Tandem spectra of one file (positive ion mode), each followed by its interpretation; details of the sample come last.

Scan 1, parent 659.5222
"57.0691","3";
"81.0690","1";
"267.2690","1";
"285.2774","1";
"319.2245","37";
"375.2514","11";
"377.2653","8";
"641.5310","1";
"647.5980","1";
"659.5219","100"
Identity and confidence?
Best ion formula, uncertain: C39H72NaO6+. RT = 17.4 min.
Peak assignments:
  57.0691: C4H9+
  319.2245: C18H32NaO3+
  375.2514: C21H36NaO4+
  377.2653: C21H38NaO4+
  659.5219: C39H72NaO6+ (precursor)

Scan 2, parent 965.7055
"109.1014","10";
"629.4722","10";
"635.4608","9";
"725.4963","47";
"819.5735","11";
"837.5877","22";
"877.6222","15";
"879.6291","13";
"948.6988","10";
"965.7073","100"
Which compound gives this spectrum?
Small ions: 109.1014 C8H13+. RT = 17.6 min

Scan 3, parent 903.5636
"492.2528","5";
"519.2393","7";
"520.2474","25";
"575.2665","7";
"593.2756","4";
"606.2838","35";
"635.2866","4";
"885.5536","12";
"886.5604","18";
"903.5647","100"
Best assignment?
Likely formula C55H74N4O7 ([M+H]+, ion C55H75N4O7+). A better scan would help confirm this. (p = 0.88). RT = 17.7 min.
Peak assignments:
  492.2528: C33H34NO3+
  519.2393: C32H31N4O3+
  520.2474: C34H34NO4+
  593.2756: C35H37N4O5+
  606.2838: C38H40NO6+
  635.2866: C37H39N4O6+
  885.5536: C55H73N4O6+ (loss of H2O)
  886.5604: C55H74N4O6+•
  903.5647: C55H75N4O7+ (precursor)

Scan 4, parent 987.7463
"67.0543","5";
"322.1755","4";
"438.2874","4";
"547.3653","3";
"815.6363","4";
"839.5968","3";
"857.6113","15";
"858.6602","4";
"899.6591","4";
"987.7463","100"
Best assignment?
Small ions: 67.0543 C5H7+. RT = 17.7 min

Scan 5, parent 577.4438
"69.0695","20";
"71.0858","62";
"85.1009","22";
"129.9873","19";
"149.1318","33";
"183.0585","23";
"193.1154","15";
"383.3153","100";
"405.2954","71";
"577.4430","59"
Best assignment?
Best ion formula, uncertain: C33H62NaO6+. RT = 17.7 min.
Peak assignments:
  69.0695: C5H9+
  71.0858: C5H11+
  85.1009: C6H13+
  149.1318: C11H17+
  383.3153: C23H43O4+
  577.4430: C33H62NaO6+ (precursor)

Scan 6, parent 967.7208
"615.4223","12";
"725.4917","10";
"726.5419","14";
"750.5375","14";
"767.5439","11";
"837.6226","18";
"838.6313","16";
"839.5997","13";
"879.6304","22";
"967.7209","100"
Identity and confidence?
No annotation. RT = 18.3 min

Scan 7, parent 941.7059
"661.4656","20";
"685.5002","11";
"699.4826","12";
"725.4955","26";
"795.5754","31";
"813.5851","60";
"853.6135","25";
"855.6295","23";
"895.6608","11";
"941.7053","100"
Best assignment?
Mass differences fit C2H6O to 895.6608. RT = 18.3 min

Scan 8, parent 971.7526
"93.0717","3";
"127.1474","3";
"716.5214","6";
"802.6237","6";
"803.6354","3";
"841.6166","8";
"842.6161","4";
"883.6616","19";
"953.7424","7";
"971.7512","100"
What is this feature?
Mass differences fit H2O to 953.7424. Small ions: 127.1474 C9H19+. RT = 18.8 min

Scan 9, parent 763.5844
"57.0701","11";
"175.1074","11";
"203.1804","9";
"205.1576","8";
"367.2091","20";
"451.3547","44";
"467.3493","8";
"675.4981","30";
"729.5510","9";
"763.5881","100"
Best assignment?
Small ions: 57.0701 C4H9+. RT = 18.9 min

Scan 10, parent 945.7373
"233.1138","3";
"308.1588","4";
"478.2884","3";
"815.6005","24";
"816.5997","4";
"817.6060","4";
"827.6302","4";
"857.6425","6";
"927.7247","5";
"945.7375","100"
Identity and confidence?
Mass differences fit H2O to 927.7247. RT = 18.9 min

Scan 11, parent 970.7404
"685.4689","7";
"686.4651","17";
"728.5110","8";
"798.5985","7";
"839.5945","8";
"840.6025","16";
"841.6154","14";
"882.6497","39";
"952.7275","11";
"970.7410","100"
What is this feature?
Mass differences fit H2O to 952.7275. RT = 19.0 min

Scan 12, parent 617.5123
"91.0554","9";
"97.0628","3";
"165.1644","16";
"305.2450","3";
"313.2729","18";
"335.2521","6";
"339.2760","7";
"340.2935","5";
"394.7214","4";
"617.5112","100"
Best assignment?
Best ion formula, uncertain: C37H70NaO5+. RT = 19.4 min.
Peak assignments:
  97.0628: C4H10NaO+
  165.1644: C12H21+
  305.2450: C18H34NaO2+
  313.2729: C19H37O3+
  617.5112: C37H70NaO5+ (precursor)

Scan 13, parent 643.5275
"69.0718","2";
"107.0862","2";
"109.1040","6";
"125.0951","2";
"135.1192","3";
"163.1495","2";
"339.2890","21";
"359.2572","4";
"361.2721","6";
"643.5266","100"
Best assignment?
Best ion formula, uncertain: C39H72NaO5+. RT = 19.5 min.
Peak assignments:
  107.0862: C8H11+
  125.0951: C8H13O+
  339.2890: C21H39O3+
  643.5266: C39H72NaO5+ (precursor)

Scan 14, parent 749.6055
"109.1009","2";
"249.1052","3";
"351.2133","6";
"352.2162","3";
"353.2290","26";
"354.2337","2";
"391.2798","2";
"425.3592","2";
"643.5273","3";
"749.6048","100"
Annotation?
Small ions: 109.1009 C8H13+. RT = 19.5 min

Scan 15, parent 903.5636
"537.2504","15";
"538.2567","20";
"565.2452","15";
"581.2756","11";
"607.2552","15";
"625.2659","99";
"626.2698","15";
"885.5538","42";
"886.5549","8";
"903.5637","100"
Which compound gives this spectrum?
[M+H]+ of C55H74N4O7; a weak lead is C=Cc1c(C)c2cc3nc(c4c5nc(cc6[nH]c(cc1[nH]2)c(C)c6CC)C(C)=C5C(=O)OC4(O)C(=O)OC)C(CCC(=O)OCC=C(C)CCCC(C)CCCC(C)CCCC(C)C)C3C or something close to it. Class: Tetrapyrroles and derivatives. (p = 0.61). RT = 19.6 min.
Peak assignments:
  581.2756: C34H37N4O5+
  607.2552: C35H35N4O6+
  625.2659: C35H37N4O7+
  885.5538: C55H73N4O6+ (loss of H2O)
  903.5637: C55H75N4O7+ (precursor)
Ranked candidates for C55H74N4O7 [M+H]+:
  61% C=Cc1c(C)c2cc3nc(c4c5nc(cc6[nH]c(cc1[nH]2)c(C)c6CC)C(C)=C5C(=O)OC4(O)C(=O)OC)C(CCC(=O)OCC=C(C)CCCC(C)CCCC(C)CCCC(C)C)C3C
  39% something else

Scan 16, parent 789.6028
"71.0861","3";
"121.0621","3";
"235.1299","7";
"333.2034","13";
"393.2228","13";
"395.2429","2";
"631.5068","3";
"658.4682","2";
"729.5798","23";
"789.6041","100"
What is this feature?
Mass differences fit C2H4O2 to 729.5798. Small ions: 71.0861 C5H11+. RT = 19.8 min

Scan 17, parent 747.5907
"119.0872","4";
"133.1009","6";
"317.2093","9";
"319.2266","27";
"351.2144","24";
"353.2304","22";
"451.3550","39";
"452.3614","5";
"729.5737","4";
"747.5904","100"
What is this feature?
Best ion formula, uncertain: C47H80NaO5+. RT = 19.9 min.
Peak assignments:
  133.1009: C10H13+
  317.2093: C18H30NaO3+
  319.2266: C20H31O3+
  351.2144: C18H32NaO5+
  353.2304: C18H34NaO5+
  747.5904: C47H80NaO5+ (precursor)

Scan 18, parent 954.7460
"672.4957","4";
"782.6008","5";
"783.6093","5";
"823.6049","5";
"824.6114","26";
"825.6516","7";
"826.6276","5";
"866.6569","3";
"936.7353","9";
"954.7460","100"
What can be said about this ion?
Mass differences fit H2O to 936.7353. RT = 20.2 min

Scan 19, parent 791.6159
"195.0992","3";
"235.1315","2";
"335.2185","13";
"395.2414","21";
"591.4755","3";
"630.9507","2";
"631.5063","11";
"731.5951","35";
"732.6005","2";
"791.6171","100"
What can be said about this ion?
Best ion formula, uncertain: C49H84NaO6+. (p = 0.60). RT = 20.7 min.
Peak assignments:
  195.0992: C9H16NaO3+
  335.2185: C18H32NaO4+
  631.5063: C41H68NaO3+
  731.5951: C47H80NaO4+ (loss of C2H4O2)
  791.6171: C49H84NaO6+ (precursor)

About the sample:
Organism or sample type: Austrobuxus carunculatus
Preparation in this study: Fruit extracted with ethyl acetate; Agilent 6540 Q-TOF LC-MS/MS, DDA, positive ionisation.
Extract: ethyl acetate
Method: Agilent 6540 Q-TOF, DDA, positive mode
Material: fruit
Study: Austrobuxus carunculatus submission
MassIVE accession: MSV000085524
